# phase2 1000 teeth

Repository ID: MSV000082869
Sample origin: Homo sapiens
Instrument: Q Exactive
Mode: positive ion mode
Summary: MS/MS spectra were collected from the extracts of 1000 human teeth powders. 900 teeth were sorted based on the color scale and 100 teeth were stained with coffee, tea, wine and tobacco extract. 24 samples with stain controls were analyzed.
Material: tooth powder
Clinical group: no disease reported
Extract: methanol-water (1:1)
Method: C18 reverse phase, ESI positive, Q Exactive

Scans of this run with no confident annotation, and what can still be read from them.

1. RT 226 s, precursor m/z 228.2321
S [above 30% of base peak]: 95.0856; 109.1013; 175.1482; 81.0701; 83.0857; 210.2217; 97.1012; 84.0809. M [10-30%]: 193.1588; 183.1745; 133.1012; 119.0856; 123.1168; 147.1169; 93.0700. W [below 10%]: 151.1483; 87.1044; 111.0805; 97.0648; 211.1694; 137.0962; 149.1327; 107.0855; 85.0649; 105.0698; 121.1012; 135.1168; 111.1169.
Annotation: Precursor loses H2O to 210.2217, C2H7N to 183.1745. Fragments with one fitting formula: 111.1169 C8H15+, 97.1012 C7H13+, 85.0649 C5H9O+, 84.0809 C5H10N+, 83.0857 C6H11+. Formula: undetermined. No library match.

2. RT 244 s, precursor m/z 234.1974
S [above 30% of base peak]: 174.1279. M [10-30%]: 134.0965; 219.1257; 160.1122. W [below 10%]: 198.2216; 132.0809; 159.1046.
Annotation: Fragments with one fitting formula: 174.1279 C12H16N+, 160.1122 C11H14N+, 134.0965 C9H12N+. Tentative formulas, best first: C14H24N3+ (score 0.22, explains 80%). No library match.

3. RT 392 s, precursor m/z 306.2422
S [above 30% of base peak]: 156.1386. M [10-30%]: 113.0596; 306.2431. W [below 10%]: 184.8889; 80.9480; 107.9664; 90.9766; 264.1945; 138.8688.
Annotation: Composition C19H32NO2+; not identified further. This scan alone may not settle the call.
Peaks: 113.0596 C6H9O2+ loss of C13H23N; 156.1386 C9H18NO+ loss of C10H14O; 306.2431 C19H32NO2+ (precursor)

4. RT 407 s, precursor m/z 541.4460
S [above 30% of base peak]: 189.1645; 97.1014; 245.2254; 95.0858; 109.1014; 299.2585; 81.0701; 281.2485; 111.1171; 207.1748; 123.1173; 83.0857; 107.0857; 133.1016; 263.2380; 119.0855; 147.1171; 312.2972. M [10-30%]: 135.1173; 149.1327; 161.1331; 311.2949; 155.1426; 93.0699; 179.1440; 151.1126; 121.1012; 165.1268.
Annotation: Ion formula probably C32H61O6+. Another ion of the same compound would help confirm this.
Peaks: 81.0701 C6H9+; 83.0857 C6H11+; 93.0699 C7H9+; 95.0858 C7H11+; 97.1014 C7H13+; 107.0857 C8H11+; 109.1014 C8H13+; 111.1171 C8H15+; 119.0855 C9H11+; 121.1012 C9H13+; 123.1173 C9H15+; 133.1016 C10H13+; 135.1173 C10H15+; 147.1171 C11H15+; 149.1327 C11H17+; 151.1126 C10H15O+; 155.1426 C10H19O+; 161.1331 C12H17+; 165.1268 C11H17O+; 179.1440 C12H19O+; 189.1645 C14H21+; 207.1748 C14H23O+; 245.2254 C18H29+; 263.2380 C18H31O+; 281.2485 C18H33O2+; 299.2585 C18H35O3+; 311.2949 C20H39O2+
